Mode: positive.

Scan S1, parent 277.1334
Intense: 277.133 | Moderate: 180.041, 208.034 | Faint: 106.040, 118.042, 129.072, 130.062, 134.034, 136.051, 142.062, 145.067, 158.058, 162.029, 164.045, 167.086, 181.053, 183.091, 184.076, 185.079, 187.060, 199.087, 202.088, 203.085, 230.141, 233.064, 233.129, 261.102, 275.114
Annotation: Ion formula probably C18H17N2O+. A better scan would help confirm this. Retention 451 s.

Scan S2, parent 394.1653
Intense: 304.132 [C20H18NO2+ (loss of C3H6O3)], 334.143 [C21H20NO3+ (loss of C2H4O2)] | Moderate: 107.047, 155.073, 156.078, 168.079, 246.130, 258.127 [C19H16N+], 260.144, 288.138 [C20H18NO+], 292.129 [C16H20O5+•], 305.137, 316.132 [C21H18NO2+ (loss of C2H6O3)], 330.148 [C22H20NO2+ (loss of CH2O2 + H2O)], 332.132, 348.156 [C22H22NO3+ (loss of CH2O2)] | Faint: 103.052, 146.061, 154.064 [C11H8N+], 180.080 [C13H10N+], 182.093 [C10H14O3+•], 184.073, 185.083 [C12H11NO+•], 186.089, 259.130, 270.122, 289.137, 317.133
Annotation: Ion formula probably C23H24NO5+. Confidence 0.68. Retention 471 s.

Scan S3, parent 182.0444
Intense: 108.044 [C6H6NO+ (loss of C2H2O3)], 136.038, 154.049 [C7H8NO3+ (loss of CO)] | Faint: 109.046, 126.055 [C6H8NO2+ (loss of C2O2)], 137.042, 155.053, 156.054, 182.041
Annotation: Ion formula probably C8H8NO4+. This spectrum alone may not be enough to confirm it. Confidence 0.81. Retention 474 s.

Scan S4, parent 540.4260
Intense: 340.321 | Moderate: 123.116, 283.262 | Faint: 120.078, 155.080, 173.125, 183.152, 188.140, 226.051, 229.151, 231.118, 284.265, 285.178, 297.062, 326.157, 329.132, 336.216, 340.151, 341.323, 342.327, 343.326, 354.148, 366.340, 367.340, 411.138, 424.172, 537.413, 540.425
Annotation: Ion formula probably C31H58NO6+. Retention 478 s.

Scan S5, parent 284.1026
Intense: 185.070 [C11H9N2O+ (loss of C4H5NO2)] | Moderate: 167.059 [C11H7N2+], 213.065 [C12H9N2O2+ (loss of C3H5NO)], 238.098 | Faint: 102.090, 110.081, 135.058, 140.053, 140.108, 166.068, 172.075 [C11H10NO+], 177.113, 186.071, 187.140, 188.033 [C10H6NO3+ (loss of C5H8N2)], 188.073, 191.042, 213.125, 214.067, 220.075, 242.116
Annotation: Ion C15H14N3O3+, likely [M+H]+ of C15H13N3O3; structure open. A better scan would help confirm this. Confidence 0.70. Retention 491 s.

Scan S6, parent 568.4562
Intense: 311.293 [C20H39O2+], 368.352 [C23H46NO2+] | Moderate: 369.353, 568.459 [C33H62NO6+ precursor] | Faint: 102.091 [C5H12NO+], 123.117 [C9H15+], 124.123, 173.078, 176.063, 184.073, 209.089, 215.128, 226.123, 229.154, 230.114, 232.113, 247.061, 277.134, 278.096, 281.295, 282.279 [C18H36NO+], 299.302, 310.310 [C20H40NO+], 312.300, 313.311, 394.365 [C25H48NO2+], 406.181, 480.218
Annotation: Ion C33H62NO6+, likely [M+H]+ of C33H61NO6; structure open. Confidence 0.80. Retention 504 s.
Possible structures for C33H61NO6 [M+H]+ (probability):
  CCCCCCCCCCCCCCCCCC(=O)OCCN1C(C)(C)CC(OC(=O)CCC(=O)O)CC1(C)C (in silico) (21%)
  other (79%)

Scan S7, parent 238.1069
Intense: 146.096 [C10H12N+ (loss of C2H4O4)] | Moderate: 192.106 | Faint: 104.061, 105.070 [C8H9+], 107.047, 119.072, 121.062, 129.067, 131.073, 146.029, 146.061, 147.101, 155.060, 168.079, 192.059, 193.105, 197.086, 208.093, 222.091, 226.140, 236.118
Annotation: Ion C12H16NO4+, likely [M+H]+ of C12H15NO4; structure open. Class: Carboxylic acids and derivatives. A better scan would help confirm this. Confidence 0.93. Retention 510 s.
Possible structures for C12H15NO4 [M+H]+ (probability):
  1-carboxyethylphenylalanine, CC(NC(Cc1ccccc1)C(=O)O)C(=O)O (27%)
  other (73%)

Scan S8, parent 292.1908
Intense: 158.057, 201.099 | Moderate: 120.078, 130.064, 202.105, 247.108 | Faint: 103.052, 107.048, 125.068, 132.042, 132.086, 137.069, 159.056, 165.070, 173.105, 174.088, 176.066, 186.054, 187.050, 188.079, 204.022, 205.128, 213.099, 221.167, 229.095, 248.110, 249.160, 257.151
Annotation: The ion is C17H26NO3+. A better scan would help confirm this. Much of the strong signal is not assigned to this ion. Retention 514 s.

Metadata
Mass spectrometer: maXis
Time: day 11
Extract: methanol-water (4:1)
Medium: BHI broth, anaerobic
Run type: medium control
Title: C.acnes and S.aureus BHI coculture
